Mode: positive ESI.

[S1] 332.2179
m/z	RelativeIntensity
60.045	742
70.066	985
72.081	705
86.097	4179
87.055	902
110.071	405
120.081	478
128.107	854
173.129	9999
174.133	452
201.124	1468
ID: Tentatively Ser-Ile-Leu, CCC(C)C(NC(=O)C(N)CO)C(=O)NC(CC(C)C)C(=O)O or a related isomer (C15H29N3O5, [M+H]+). Confidence 0.51. Eluted at 2.6 min.
Annotated peaks: 60.045 = C2H6NO+ | 70.066 = C4H8N+ | 72.081 = C4H10N+ | 86.097 = C5H12N+ | 87.055 = C3H7N2O+ | 110.071 = C5H8N3+ | 120.081 = C8H10N+ | 128.107 = C7H14NO+ | 173.129 = C8H17N2O2+ | 201.124 = C9H17N2O3+
Ranked candidates for C15H29N3O5 [M+H]+: Ser-Ile-Ile, CCC(C)C(NC(=O)C(NC(=O)C(N)CO)C(C)CC)C(=O)O, p=0.16 | Ser-Ile-Leu, CCC(C)C(NC(=O)C(N)CO)C(=O)NC(CC(C)C)C(=O)O, p=0.10 | Ser-Leu-Leu, CC(C)CC(NC(=O)C(CC(C)C)NC(=O)C(N)CO)C(=O)O, p=0.04 | Ser-Leu-Ile, CCC(C)C(NC(=O)C(CC(C)C)NC(=O)C(N)CO)C(=O)O, p=0.04 | none of these, p=0.66

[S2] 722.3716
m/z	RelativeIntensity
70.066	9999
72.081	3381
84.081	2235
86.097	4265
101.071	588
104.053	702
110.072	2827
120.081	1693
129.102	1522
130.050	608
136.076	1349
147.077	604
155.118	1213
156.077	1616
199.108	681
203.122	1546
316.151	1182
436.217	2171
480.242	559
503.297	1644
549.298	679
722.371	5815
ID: Ion C31H53N7NaO11+, likely [M+Na]+ of C31H53N7O11; structure open. This ion alone may not settle the call. Confidence 0.70. Eluted at 2.5 min.
Annotated peaks: 70.066 = C4H8N+ | 72.081 = C4H10N+ | 84.081 = C5H10N+ | 86.097 = C5H12N+ | 101.071 = C4H9N2O+ | 110.072 = C5H8N3+ | 120.081 = C8H10N+ | 130.050 = C5H8NO3+ | 136.076 = C8H10NO+ | 147.077 = C5H11N2O3+ | 155.118 = C8H15N2O+ | 156.077 = C6H10N3O2+ | 199.108 = C9H15N2O3+ | 722.371 = C31H53N7NaO11+ (precursor)

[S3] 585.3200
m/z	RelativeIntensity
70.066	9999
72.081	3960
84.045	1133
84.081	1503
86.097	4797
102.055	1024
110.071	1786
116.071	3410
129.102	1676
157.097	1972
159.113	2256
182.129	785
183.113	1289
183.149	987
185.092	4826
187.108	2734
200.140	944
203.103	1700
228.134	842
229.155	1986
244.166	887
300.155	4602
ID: Low-mass fragments fit 159.113 C7H15N2O2+, 157.097 C7H13N2O2+, 116.071 C5H10NO2+, 110.071 C5H8N3+, 102.055 C4H8NO2+, 86.097 C5H12N+, 84.081 C5H10N+, 84.045 C4H6NO+, 72.081 C4H10N+, 70.066 C4H8N+. Often a marker: 110.071 (histidine immonium), 86.097 (leucine or isoleucine immonium), 84.081 (lysine or pipecolate immonium); isomers are possible. No formula scored well. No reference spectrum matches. Eluted at 2.5 min.

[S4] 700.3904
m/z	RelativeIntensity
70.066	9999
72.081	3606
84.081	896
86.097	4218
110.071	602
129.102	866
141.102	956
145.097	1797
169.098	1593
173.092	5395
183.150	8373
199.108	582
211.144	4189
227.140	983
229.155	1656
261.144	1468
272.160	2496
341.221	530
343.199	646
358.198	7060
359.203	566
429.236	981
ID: Ion C31H54N7O11+, likely [M+H]+ of C31H53N7O11; structure open. Confidence 0.79. Eluted at 2.5 min.
Annotated peaks: 70.066 = C4H8N+ | 72.081 = C4H10N+ | 84.081 = C5H10N+ | 86.097 = C5H12N+ | 110.071 = C5H8N3+ | 141.102 = C7H13N2O+ | 145.097 = C6H13N2O2+ | 169.098 = C8H13N2O2+ | 173.092 = C7H13N2O3+ | 183.150 = C10H19N2O+ | 199.108 = C9H15N2O3+ | 211.144 = C11H19N2O2+ | 227.140 = C11H19N2O3+ | 229.155 = C11H21N2O3+ | 261.144 = C11H21N2O5+ | 272.160 = C12H22N3O4+ | 343.199 = C15H27N4O5+ | 429.236 = C19H33N4O7+
Ranked candidates for C31H53N7O11 [M+H]+: CC(C)CC(NC(=O)C1CCCN1C(=O)C(C)NC(=O)C(NC(=O)C(C)NC(=O)C(N)C(C)O)C(C)C)C(=O)NC(CCC(=O)O)C(=O)O (in silico), p=0.13 | none of these, p=0.87

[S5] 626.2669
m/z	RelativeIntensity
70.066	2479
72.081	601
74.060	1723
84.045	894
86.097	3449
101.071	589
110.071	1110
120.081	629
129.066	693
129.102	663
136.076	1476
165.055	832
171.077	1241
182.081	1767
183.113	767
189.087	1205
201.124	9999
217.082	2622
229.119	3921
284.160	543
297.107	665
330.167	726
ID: Tentatively CC(C)CC(NC(=O)C(N)CC(=O)O)C(=O)NC(C(=O)NC(CC(=O)O)C(=O)NC(Cc1ccc(O)cc1)C(=O)O)C(C)O or a related isomer (C27H39N5O12, [M+H]+). Confidence 0.52. Eluted at 2.5 min.
Annotated peaks: 70.066 = C4H8N+ | 72.081 = C4H10N+ | 74.060 = C3H8NO+ | 84.045 = C4H6NO+ | 86.097 = C5H12N+ | 101.071 = C4H9N2O+ | 110.071 = C5H8N3+ | 120.081 = C8H10N+ | 129.066 = C5H9N2O2+ | 136.076 = C8H10NO+ | 165.055 = C9H9O3+ | 171.077 = C7H11N2O3+ | 182.081 = C9H12NO3+ | 183.113 = C9H15N2O2+ | 189.087 = C7H13N2O4+ | 201.124 = C9H17N2O3+ | 217.082 = C8H13N2O5+ | 229.119 = C10H17N2O4+
Ranked candidates for C27H39N5O12 [M+H]+: CC(C)CC(NC(=O)C(N)CC(=O)O)C(=O)NC(C(=O)NC(CC(=O)O)C(=O)NC(Cc1ccc(O)cc1)C(=O)O)C(C)O, p=0.52 | none of these, p=0.48

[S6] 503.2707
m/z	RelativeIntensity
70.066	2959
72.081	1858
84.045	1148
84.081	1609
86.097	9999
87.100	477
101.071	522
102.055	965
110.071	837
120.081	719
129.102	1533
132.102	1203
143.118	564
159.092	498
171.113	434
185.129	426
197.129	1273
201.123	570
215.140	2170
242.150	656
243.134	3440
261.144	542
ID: Ion C22H39N4O9+, likely [M+H]+ of C22H38N4O9; structure open. Confidence 0.74. Eluted at 2.6 min.
Annotated peaks: 70.066 = C4H8N+ | 72.081 = C4H10N+ | 84.045 = C4H6NO+ | 84.081 = C5H10N+ | 86.097 = C5H12N+ | 101.071 = C4H9N2O+ | 102.055 = C4H8NO2+ | 110.071 = C5H8N3+ | 120.081 = C8H10N+ | 132.102 = C6H14NO2+ | 143.118 = C7H15N2O+ | 159.092 = C10H11N2+ | 171.113 = C8H15N2O2+ | 185.129 = C9H17N2O2+ | 197.129 = C10H17N2O2+ | 201.123 = C9H17N2O3+ | 215.140 = C10H19N2O3+ | 242.150 = C11H20N3O3+ | 243.134 = C11H19N2O4+
Ranked candidates for C22H38N4O9 [M+H]+: CC(C)CC(N)C(=O)NC(CCC(=O)O)C(=O)NC(CCC(=O)O)C(=O)NC(CC(C)C)C(=O)O, p=0.13 | none of these, p=0.87

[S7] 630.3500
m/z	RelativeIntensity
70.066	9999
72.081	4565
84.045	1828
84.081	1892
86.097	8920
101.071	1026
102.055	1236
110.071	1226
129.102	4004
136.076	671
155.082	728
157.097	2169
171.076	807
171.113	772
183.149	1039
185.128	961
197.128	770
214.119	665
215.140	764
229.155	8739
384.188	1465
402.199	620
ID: Low-mass fragments fit 171.113 C8H15N2O2+, 171.076 C7H11N2O3+, 157.097 C7H13N2O2+, 155.082 C7H11N2O2+, 136.076 C8H10NO+, 110.071 C5H8N3+, 102.055 C4H8NO2+, 101.071 C4H9N2O+, 86.097 C5H12N+, 84.081 C5H10N+, 84.045 C4H6NO+, 72.081 C4H10N+, 70.066 C4H8N+. Often a marker: 86.097 (leucine or isoleucine immonium), 84.081 (lysine or pipecolate immonium), 84.045 (glutamate or glutamine fragment); isomers are possible. Ranked ion formulas (unconfirmed): C32H48N5O8+ (100% of fragment height). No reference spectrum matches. Eluted at 2.5 min.

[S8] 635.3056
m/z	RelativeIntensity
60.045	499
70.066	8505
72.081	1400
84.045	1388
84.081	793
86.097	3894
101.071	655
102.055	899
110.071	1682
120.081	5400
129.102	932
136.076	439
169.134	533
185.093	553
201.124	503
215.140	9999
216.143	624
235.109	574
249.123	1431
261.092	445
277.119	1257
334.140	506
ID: Ion formula probably C29H43N6O10+. A better scan would help confirm this. Confidence 0.81. Eluted at 2.5 min.
Annotated peaks: 60.045 = C2H6NO+ | 70.066 = C4H8N+ | 72.081 = C4H10N+ | 84.045 = C4H6NO+ | 84.081 = C5H10N+ | 86.097 = C5H12N+ | 101.071 = C4H9N2O+ | 102.055 = C4H8NO2+ | 110.071 = C5H8N3+ | 120.081 = C8H10N+ | 136.076 = C8H10NO+ | 169.134 = C9H17N2O+ | 185.093 = C8H13N2O3+ | 201.124 = C9H17N2O3+ | 215.140 = C10H19N2O3+ | 235.109 = C12H15N2O3+ | 249.123 = C13H17N2O3+ | 261.092 = C18H13O2+ | 334.140 = C16H20N3O5+

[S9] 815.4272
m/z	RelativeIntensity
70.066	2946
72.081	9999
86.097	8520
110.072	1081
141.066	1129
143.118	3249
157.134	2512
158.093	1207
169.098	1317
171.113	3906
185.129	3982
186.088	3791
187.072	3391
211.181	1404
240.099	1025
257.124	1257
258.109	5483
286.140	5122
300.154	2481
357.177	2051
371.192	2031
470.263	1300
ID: Low-mass fragments fit 171.113 C8H15N2O2+, 169.098 C8H13N2O2+, 158.093 C6H12N3O2+, 157.134 C8H17N2O+, 143.118 C7H15N2O+, 141.066 C6H9N2O2+, 110.072 C5H8N3+, 86.097 C5H12N+, 72.081 C4H10N+, 70.066 C4H8N+. Often a marker: 86.097 (leucine or isoleucine immonium), 70.066 (proline immonium); isomers are possible. No formula scored well. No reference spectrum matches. Eluted at 2.5 min.

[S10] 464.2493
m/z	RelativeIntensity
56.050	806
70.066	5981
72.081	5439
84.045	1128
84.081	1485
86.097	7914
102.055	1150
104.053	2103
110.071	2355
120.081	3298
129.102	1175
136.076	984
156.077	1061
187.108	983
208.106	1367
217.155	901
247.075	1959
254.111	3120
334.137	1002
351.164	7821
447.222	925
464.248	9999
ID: Ion formula probably C20H35N5NaO6+. Confidence 0.58. Eluted at 2.5 min.
Annotated peaks: 56.050 = C3H6N+ | 70.066 = C4H8N+ | 72.081 = C4H10N+ | 84.045 = C4H6NO+ | 84.081 = C5H10N+ | 86.097 = C5H12N+ | 102.055 = C4H8NO2+ | 110.071 = C5H8N3+ | 120.081 = C8H10N+ | 136.076 = C8H10NO+ | 156.077 = C6H10N3O2+ | 187.108 = C8H15N2O3+ | 208.106 = C8H15N3NaO2+ | 217.155 = C10H21N2O3+ | 247.075 = C17H11O2+ | 254.111 = C9H17N3NaO4+ | 334.137 = C14H21N3NaO5+ | 351.164 = C14H24N4NaO5+ | 447.222 = C20H32N4NaO6+ (loss of NH3) | 464.248 = C20H35N5NaO6+ (precursor)

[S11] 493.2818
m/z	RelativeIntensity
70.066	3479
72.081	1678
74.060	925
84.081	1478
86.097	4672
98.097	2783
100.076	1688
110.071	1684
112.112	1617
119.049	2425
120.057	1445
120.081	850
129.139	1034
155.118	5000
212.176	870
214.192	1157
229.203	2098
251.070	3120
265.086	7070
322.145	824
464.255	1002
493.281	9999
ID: Ion formula probably C28H37N4O4+. Confidence 0.50. Eluted at 2.6 min.
Annotated peaks: 70.066 = C4H8N+ | 72.081 = C4H10N+ | 74.060 = C3H8NO+ | 84.081 = C5H10N+ | 86.097 = C5H12N+ | 98.097 = C6H12N+ | 100.076 = C5H10NO+ | 110.071 = C5H8N3+ | 112.112 = C7H14N+ | 119.049 = C8H7O+ | 120.057 = C8H8O+• | 120.081 = C8H10N+ | 129.139 = C7H17N2+ | 155.118 = C8H15N2O+ | 212.176 = C11H22N3O+ | 214.192 = C11H24N3O+ | 229.203 = C11H25N4O+ | 251.070 = C16H11O3+ | 265.086 = C17H13O3+ | 322.145 = C20H20NO3+ | 464.255 = C27H34N3O4+ (loss of CH3N) | 493.281 = C28H37N4O4+ (precursor)
Ranked candidates for C28H36N4O4 [M+H]+: O=C1C2c3cc(ccc3OC2c2ccc(O)cc2)C2CC(O)=NCCCN1CCCCNCCCN2, p=0.21 | none of these, p=0.79

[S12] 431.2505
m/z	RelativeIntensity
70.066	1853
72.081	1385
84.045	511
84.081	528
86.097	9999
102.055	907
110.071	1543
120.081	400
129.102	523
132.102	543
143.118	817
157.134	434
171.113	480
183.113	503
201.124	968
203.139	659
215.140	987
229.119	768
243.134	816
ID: Tentatively CCC(C)C(N)C(=O)NC(C)C(=O)NC(C(=O)NC(CCC(=O)O)C(=O)O)C(C)C or a related isomer (C19H34N4O7, [M+H]+). Confidence 0.51. Eluted at 2.6 min.
Annotated peaks: 70.066 = C4H8N+ | 72.081 = C4H10N+ | 84.045 = C4H6NO+ | 84.081 = C5H10N+ | 86.097 = C5H12N+ | 102.055 = C4H8NO2+ | 110.071 = C5H8N3+ | 120.081 = C8H10N+ | 132.102 = C6H14NO2+ | 143.118 = C7H15N2O+ | 157.134 = C8H17N2O+ | 171.113 = C8H15N2O2+ | 183.113 = C9H15N2O2+ | 201.124 = C9H17N2O3+ | 203.139 = C9H19N2O3+ | 215.140 = C10H19N2O3+ | 229.119 = C10H17N2O4+ | 243.134 = C11H19N2O4+

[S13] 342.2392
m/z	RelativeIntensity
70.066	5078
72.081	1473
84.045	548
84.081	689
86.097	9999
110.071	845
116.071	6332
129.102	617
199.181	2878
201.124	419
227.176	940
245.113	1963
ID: Tentatively Ile-Ile-Pro, CCC(C)C(N)C(=O)NC(C(=O)N1CCCC1C(=O)O)C(C)CC or a related isomer (C17H31N3O4, [M+H]+). Confidence 0.52. Eluted at 2.6 min.
Annotated peaks: 70.066 = C4H8N+ | 72.081 = C4H10N+ | 84.045 = C4H6NO+ | 84.081 = C5H10N+ | 86.097 = C5H12N+ | 110.071 = C5H8N3+ | 116.071 = C5H10NO2+ | 199.181 = C11H23N2O+ | 201.124 = C9H17N2O3+ | 227.176 = C12H23N2O2+
Ranked candidates for C17H31N3O4 [M+H]+: Ile-Ile-Pro, CCC(C)C(N)C(=O)NC(C(=O)N1CCCC1C(=O)O)C(C)CC, p=0.25 | Ile-Leu-Pro, CCC(C)C(N)C(=O)NC(CC(C)C)C(=O)N1CCCC1C(=O)O, p=0.08 | Leu-Ile-Pro, CCC(C)C(NC(=O)C(N)CC(C)C)C(=O)N1CCCC1C(=O)O, p=0.05 | Leu-Leu-Pro, CC(C)CC(N)C(=O)NC(CC(C)C)C(=O)N1CCCC1C(=O)O, p=0.05 | none of these, p=0.57

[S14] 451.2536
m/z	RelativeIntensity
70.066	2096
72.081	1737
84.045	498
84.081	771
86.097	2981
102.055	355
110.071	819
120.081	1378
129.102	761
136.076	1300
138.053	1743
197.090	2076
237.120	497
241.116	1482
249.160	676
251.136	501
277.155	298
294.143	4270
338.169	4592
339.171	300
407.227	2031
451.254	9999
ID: Ion formula probably C20H36N4NaO6+. Confidence 0.69. Eluted at 2.5 min.
Annotated peaks: 70.066 = C4H8N+ | 72.081 = C4H10N+ | 84.045 = C4H6NO+ | 84.081 = C5H10N+ | 86.097 = C5H12N+ | 102.055 = C4H8NO2+ | 110.071 = C5H8N3+ | 120.081 = C8H10N+ | 136.076 = C8H10NO+ | 138.053 = C5H9NNaO2+ | 197.090 = C7H14N2NaO3+ | 241.116 = C9H18N2NaO4+ | 249.160 = C14H21N2O2+ | 277.155 = C15H21N2O3+ | 294.143 = C12H21N3NaO4+ | 338.169 = C14H25N3NaO5+ | 407.227 = C18H32N4NaO5+ (loss of C2H4O) | 451.254 = C20H36N4NaO6+ (precursor)

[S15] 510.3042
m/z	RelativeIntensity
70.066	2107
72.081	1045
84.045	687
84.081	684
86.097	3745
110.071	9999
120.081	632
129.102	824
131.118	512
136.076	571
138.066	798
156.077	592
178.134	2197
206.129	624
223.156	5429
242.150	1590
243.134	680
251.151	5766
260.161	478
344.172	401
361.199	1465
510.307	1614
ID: Ion C23H40N7O6+, likely [M+H]+ of C23H39N7O6; structure open. Confidence 0.76. Eluted at 2.5 min.
Annotated peaks: 70.066 = C4H8N+ | 72.081 = C4H10N+ | 84.045 = C4H6NO+ | 84.081 = C5H10N+ | 86.097 = C5H12N+ | 110.071 = C5H8N3+ | 120.081 = C8H10N+ | 131.118 = C6H15N2O+ | 136.076 = C8H10NO+ | 138.066 = C6H8N3O+ | 156.077 = C6H10N3O2+ | 178.134 = C10H16N3+ | 206.129 = C11H16N3O+ | 223.156 = C11H19N4O+ | 242.150 = C11H20N3O3+ | 243.134 = C11H19N2O4+ | 251.151 = C12H19N4O2+ | 260.161 = C11H22N3O4+ | 361.199 = C17H25N6O3+ | 510.307 = C23H40N7O6+ (precursor)

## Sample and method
Species: Mus musculus
Acquired on: Q Exactive
Study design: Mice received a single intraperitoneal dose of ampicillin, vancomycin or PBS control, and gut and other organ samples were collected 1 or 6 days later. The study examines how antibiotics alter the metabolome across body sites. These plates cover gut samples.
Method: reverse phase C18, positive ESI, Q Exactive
Extract: methanol-water (1:1)
Material: jejunum
Title: ABX 3D Mouse Plates 1-16
Keywords: 3DMouse
